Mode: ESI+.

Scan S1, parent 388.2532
strong (>30%): 307.1748 [C14H27O7+] 388.2535 [precursor]
medium (5-30%): 87.0440 [C4H7O2+] 131.0697 [C6H11O3+] 219.1229 355.0697 370.2418 [C16H36NO8+] 371.1024
weak (<5%): 129.0543 [C6H9O3+] 133.0854 147.0651 175.0952 [C8H15O4+] 177.1115 201.1126 259.1945 266.9979 371.2276 [C16H35O9+] 371.3126
Interpretation: Tentative composition C16H38NO9+. This spectrum alone may not be enough to confirm it. Confidence 0.66. It comes off at 224 s.

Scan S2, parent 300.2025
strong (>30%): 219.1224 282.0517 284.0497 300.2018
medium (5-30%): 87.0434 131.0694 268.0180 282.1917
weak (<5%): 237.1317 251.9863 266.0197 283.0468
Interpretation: Losses from the precursor: H2O to 282.1917. Low-mass fragments fit 87.0434 C4H7O2+. Formula: undetermined. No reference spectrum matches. It comes off at 203 s.

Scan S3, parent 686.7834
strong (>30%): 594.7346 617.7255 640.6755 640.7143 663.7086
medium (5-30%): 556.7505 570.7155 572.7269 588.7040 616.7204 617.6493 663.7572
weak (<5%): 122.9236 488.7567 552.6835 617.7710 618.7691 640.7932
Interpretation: Reads as inorganic or metal-containing ion. Confidence 0.80. It comes off at 55 s.

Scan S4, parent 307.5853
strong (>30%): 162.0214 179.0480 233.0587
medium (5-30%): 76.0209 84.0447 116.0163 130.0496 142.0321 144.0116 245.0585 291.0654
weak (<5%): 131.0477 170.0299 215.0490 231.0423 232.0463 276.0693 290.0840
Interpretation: Low-mass fragments fit 84.0447 C4H6NO+. Formula: undetermined. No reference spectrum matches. It comes off at 64 s.

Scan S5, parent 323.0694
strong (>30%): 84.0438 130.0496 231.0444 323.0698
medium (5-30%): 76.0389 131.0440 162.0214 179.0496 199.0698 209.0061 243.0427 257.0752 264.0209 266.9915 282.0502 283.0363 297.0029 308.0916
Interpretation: Low-mass fragments fit 130.0496 C5H8NO3+, 84.0438 C4H6NO+, 76.0389 C2H6NO2+. Formula: undetermined. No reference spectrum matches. It comes off at 181 s.

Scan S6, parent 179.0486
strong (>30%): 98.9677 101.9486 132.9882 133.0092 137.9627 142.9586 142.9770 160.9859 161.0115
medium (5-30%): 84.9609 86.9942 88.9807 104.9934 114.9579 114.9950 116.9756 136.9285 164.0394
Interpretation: Tentative composition C5H11N2O3S+. This spectrum alone may not be enough to confirm it. Much of the strong signal is not assigned to this ion. It comes off at 110 s.

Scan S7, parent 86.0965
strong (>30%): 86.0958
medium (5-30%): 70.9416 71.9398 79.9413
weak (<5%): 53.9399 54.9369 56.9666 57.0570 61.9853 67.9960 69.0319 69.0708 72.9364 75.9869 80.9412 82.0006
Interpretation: The ion is C5H12N+. It comes off at 166 s.

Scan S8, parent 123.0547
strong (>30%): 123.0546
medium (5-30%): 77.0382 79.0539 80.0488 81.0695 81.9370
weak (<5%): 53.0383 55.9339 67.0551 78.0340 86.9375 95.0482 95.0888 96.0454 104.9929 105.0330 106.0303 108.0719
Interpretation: Ion C6H7N2O+, likely [M+H]+ of C6H6N2O; structure open. It comes off at 138 s.

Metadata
Source: Escherichia coli
Instrument: TripleTOF 6600
Strain: W3110
Time: 5 h (logarithmic phase)
Title: Multi-omics of E coli W3110 microbeMASST submission
Keywords: Lipidome, Metabolome, Growth phase, E. coli W3110
